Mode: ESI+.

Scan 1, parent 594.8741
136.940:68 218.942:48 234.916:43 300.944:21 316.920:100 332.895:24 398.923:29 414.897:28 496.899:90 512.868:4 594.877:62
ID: Likely inorganic or metal-containing ion. tR 26 s.

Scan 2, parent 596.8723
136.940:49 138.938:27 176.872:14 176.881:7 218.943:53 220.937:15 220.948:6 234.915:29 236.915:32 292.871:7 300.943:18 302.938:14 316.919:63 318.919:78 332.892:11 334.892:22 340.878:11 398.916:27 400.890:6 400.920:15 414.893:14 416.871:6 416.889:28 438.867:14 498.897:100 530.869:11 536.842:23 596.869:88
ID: Likely inorganic or metal-containing ion. tR 26 s.

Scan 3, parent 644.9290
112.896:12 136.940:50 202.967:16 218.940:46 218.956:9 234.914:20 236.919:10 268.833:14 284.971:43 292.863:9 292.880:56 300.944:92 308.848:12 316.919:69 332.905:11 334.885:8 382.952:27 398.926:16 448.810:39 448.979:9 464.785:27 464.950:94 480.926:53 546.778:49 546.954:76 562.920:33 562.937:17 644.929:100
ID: Likely inorganic or metal-containing ion. tR 26 s.

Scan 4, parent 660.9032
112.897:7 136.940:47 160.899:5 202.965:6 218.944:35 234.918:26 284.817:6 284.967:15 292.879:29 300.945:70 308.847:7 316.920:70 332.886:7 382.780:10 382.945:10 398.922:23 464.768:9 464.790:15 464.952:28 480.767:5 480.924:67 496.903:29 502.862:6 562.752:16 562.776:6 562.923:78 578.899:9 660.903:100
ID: Likely inorganic or metal-containing ion. tR 26 s.

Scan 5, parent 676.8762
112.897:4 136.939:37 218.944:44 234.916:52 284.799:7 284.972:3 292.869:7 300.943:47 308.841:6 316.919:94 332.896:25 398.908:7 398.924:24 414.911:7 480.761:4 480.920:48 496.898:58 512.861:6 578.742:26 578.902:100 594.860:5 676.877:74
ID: Likely inorganic or metal-containing ion. tR 27 s.

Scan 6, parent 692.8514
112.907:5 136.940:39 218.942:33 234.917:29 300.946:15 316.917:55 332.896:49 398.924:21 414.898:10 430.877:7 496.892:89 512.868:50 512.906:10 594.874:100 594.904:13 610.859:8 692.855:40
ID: Likely inorganic or metal-containing ion. tR 27 s.

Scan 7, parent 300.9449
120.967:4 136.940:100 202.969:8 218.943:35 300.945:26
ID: Likely inorganic or metal-containing ion. tR 28 s.

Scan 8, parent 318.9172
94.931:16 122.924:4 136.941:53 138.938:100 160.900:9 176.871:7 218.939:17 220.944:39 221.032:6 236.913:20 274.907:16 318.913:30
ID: Likely inorganic or metal-containing ion. tR 28 s.

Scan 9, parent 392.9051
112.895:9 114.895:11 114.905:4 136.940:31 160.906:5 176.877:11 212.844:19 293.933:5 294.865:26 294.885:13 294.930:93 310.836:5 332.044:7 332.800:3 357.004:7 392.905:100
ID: Likely inorganic or metal-containing ion. This scan alone may not settle the call. tR 28 s.

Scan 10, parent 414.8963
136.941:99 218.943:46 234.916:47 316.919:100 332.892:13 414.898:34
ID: Likely inorganic or metal-containing ion. tR 29 s.

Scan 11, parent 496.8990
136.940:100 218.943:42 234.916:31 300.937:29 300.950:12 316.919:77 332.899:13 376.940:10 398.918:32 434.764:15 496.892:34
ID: Likely inorganic or metal-containing ion. tR 29 s.

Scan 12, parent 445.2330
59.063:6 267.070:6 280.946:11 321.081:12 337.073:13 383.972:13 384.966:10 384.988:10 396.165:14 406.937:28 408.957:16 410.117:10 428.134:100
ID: Composition C24H33N2O6+; not identified further. Another ion of the same compound would help confirm this. Much of the strong signal is not assigned to this ion. tR 33 s.

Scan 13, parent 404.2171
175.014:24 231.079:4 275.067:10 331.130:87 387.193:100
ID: Likely metal adduct ion. tR 45 s.

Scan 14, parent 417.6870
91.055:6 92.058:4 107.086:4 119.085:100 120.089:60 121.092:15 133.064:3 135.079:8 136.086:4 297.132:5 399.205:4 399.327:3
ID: Low-mass fragments fit 119.085 C9H11+, 91.055 C7H7+. Formula: undetermined. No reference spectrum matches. tR 45 s.

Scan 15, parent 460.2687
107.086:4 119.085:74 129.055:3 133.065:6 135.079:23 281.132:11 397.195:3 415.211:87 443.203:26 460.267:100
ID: Best ion formula, uncertain: C26H38NO6+. tR 46 s.
Assigned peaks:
  107.086 C8H11+
  119.085 C9H11+
  133.065 C9H9O+
  415.211 C24H31O6+ (loss of C2H7N)
  460.267 C26H38NO6+ (precursor)

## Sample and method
Source: Homo sapiens
Clinical group: metabolic syndrome
Material: plasma
Time: visit 4
Title: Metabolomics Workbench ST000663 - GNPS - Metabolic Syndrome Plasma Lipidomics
